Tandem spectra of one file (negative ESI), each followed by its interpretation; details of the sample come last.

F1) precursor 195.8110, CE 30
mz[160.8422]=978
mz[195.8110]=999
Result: Reads as inorganic or metal-containing ion. A better scan would help confirm this. Elutes at 225 s.

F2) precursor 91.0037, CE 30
mz[43.0190]=22
mz[44.9982]=999 (CHO2- (CH2O2 lost))
mz[45.0232]=21
Result: Composition C2H3O4-; not identified further. A better scan would help confirm this. Elutes at 221 s.

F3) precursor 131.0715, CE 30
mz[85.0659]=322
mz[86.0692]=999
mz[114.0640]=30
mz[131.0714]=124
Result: Composition C6H11O3-; not identified further. Some main peaks are unassigned, so the spectrum may be mixed. Elutes at 220 s.

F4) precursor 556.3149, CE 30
mz[147.0453]=80 (C9H7O2-)
mz[197.1296]=157 (C10H17N2O2-)
mz[217.1343]=102 (C13H17N2O-)
mz[261.1237]=88 (C14H17N2O3-)
mz[297.1563]=99 (C13H21N4O4-)
mz[314.1865]=129 (C18H24N3O2-)
mz[358.1784]=88
mz[365.2557]=146 (C19H33N4O3-)
mz[512.3254]=115 (C28H42N5O4- (CO2 lost))
mz[556.3145]=999 (C29H42N5O6- precursor)
Result: [M-H]- of C29H43N5O6; probably CC(C)C(N)C(=O)NC(C(=O)N1CCCC1C(=O)N1CCCC1C(=O)NC(Cc1ccccc1)C(=O)O)C(C)C or a near isomer. Elutes at 227 s.
Structure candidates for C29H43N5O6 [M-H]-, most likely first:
  CC(C)C(N)C(=O)NC(C(=O)N1CCCC1C(=O)N1CCCC1C(=O)NC(Cc1ccccc1)C(=O)O)C(C)C: 0.71
  not listed: 0.29

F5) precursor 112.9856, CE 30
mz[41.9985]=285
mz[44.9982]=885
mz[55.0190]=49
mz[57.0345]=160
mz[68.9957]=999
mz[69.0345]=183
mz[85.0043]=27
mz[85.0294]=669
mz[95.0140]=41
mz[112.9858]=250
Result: [M-H]- of C2HF3O2; best candidate, uncertain: Trifluoroacetic acid, O=C(O)C(F)(F)F. Some main peaks are unassigned, so the spectrum may be mixed. The spectrum may be mixed. Elutes at 223 s.

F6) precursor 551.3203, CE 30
mz[113.0356]=29 (C4H5N2O2-)
mz[127.0516]=25 (C5H7N2O2-)
mz[130.0873]=45 (C6H12NO2-)
mz[227.1401]=76 (C11H19N2O3-)
mz[324.1932]=142 (C16H26N3O4-)
mz[437.2792]=25
mz[517.2674]=87
mz[534.2934]=205 (C26H40N5O7- (NH3 lost))
mz[535.2865]=28
mz[551.3209]=999 (C26H43N6O7- precursor)
Result: Tentatively CCC(C)C(NC(=O)C(N)CC(N)=O)C(=O)N1CCCC1C(=O)N1CCCC1C(=O)NC(CC(C)C)C(=O)O or a related isomer (C26H44N6O7, [M-H]-). Likely class: Polypeptides. Elutes at 222 s.
Structure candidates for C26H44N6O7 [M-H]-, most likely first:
  CCC(C)C(NC(=O)C(N)CC(N)=O)C(=O)N1CCCC1C(=O)N1CCCC1C(=O)NC(CC(C)C)C(=O)O: 0.10
  not listed: 0.90

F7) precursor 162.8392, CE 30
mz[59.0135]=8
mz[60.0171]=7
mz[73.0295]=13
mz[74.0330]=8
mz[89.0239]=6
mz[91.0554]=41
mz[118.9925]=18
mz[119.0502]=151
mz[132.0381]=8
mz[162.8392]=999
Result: No confident formula. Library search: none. Elutes at 227 s.

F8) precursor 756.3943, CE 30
mz[116.0717]=206 (C5H10NO2-)
mz[128.0354]=999 (C5H6NO3-)
mz[129.0390]=190
mz[181.0984]=110 (C9H13N2O2-)
mz[183.1145]=96 (C9H15N2O2-)
mz[227.1039]=472 (C10H15N2O4-)
mz[228.1072]=222
mz[622.3072]=131
mz[623.3121]=107 (C36H41N5O5-•)
mz[740.3898]=129
Result: Likely formula C37H55N7O10 ([M-H]-, ion C37H54N7O10-). A better scan would help confirm this. Elutes at 225 s.

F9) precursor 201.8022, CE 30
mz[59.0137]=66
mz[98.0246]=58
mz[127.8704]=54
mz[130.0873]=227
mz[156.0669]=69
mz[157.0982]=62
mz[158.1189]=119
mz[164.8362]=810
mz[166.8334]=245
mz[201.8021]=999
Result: Reads as inorganic or metal-containing ion. The spectrum may be mixed. Elutes at 227 s.

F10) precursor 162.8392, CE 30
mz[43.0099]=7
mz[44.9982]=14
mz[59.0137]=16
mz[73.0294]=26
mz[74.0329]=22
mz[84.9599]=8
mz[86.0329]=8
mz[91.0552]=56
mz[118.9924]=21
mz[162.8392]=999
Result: No confident formula. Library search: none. Elutes at 222 s.

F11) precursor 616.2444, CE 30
mz[114.0561]=790 (C5H8NO2-)
mz[243.1146]=283 (C14H15N2O2-)
mz[257.0603]=999
mz[274.0867]=457
mz[358.1771]=580
mz[457.1906]=242
mz[501.1847]=251 (C27H27N5O3S-•)
mz[552.2460]=344 (C28H34N5O7- (CH4OS lost))
mz[601.2214]=242 (C28H35N5O8S-•)
mz[616.2383]=481 (C29H38N5O8S- precursor)
Result: Likely formula C29H39N5O8S ([M-H]-, ion C29H38N5O8S-). Elutes at 224 s.
Structure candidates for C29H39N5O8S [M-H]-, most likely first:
  CS(=O)CCC(NC(=O)C1CCC(=O)N1)C(=O)N1CCCC1C(=O)NC(Cc1ccccc1)C(=O)N1CCCC1C(=O)O (in silico): 0.17
  not listed: 0.83

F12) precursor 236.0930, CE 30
mz[73.0296]=26
mz[88.0404]=999 (C3H6NO2-)
mz[91.0555]=75 (C7H7-)
mz[101.9410]=400
mz[145.9310]=234
mz[147.0452]=131 (C9H7O2- (C3H7NO2 lost))
mz[164.0725]=147 (C9H10NO2- (C3H4O2 lost))
mz[236.0927]=510 (C12H14NO4- precursor)
Result: [M-H]- of C12H15NO4; probably N-lactoyl-phenylalanine, CC(O)C(=O)NC(Cc1ccccc1)C(=O)O or a near isomer. Likely class: Carboxylic acids and derivatives. Elutes at 227 s.
Structure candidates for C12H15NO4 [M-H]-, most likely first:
  N-lactoyl-phenylalanine, CC(O)C(=O)NC(Cc1ccccc1)C(=O)O: 0.49
  1-carboxyethylphenylalanine, CC(NC(Cc1ccccc1)C(=O)O)C(=O)O: 0.11
  2-[(2-methoxyacetyl)amino]-3-phenylpropanoic acid, COCC(=O)NC(Cc1ccccc1)C(=O)O: 0.03
  not listed: 0.37

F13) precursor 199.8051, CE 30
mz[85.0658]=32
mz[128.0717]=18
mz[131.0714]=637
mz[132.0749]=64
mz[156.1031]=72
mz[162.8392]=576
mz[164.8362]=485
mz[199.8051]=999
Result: No confident formula. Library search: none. Elutes at 221 s.

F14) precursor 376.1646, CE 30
mz[116.0717]=172 (C5H10NO2-)
mz[130.0874]=353 (C6H12NO2-)
mz[164.0720]=132 (C9H10NO2-)
mz[209.0928]=87 (C10H13N2O3-)
mz[223.1093]=148 (C11H15N2O3-)
mz[228.1720]=135 (C11H22N3O2-)
mz[296.1991]=88
mz[315.2075]=40
mz[332.2336]=86
mz[340.1874]=999 (C16H26N3O5- (HCl lost))
Result: Best ion formula, uncertain: C16H27ClN3O5-. Elutes at 226 s.
Structure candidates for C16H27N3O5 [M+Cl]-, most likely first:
  CCC(C)C(NC(=O)C1CCC(=O)N1)C(=O)NC(C(=O)O)C(C)C (in silico): 0.10
  CC(C)CC(NC(=O)C1CCC(=O)N1)C(=O)NC(C(=O)O)C(C)C (in silico): 0.03
  not listed: 0.87

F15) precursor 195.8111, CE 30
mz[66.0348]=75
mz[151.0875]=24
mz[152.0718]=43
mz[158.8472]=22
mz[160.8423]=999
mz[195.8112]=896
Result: Reads as inorganic or metal-containing ion. A better scan would help confirm this. Elutes at 221 s.

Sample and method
Sample origin: Lacticaseibacillus casei
Mass spectrometer: Thermo Orbitrap Exploris 120
Method: negative ion mode, reversed phase
Medium: MRS
Material: bacterial cells
Genotype: wild type
Time: 2 hours
Dose: 1.5 mM
Treatment: hydrogen peroxide oxidative stress
Study: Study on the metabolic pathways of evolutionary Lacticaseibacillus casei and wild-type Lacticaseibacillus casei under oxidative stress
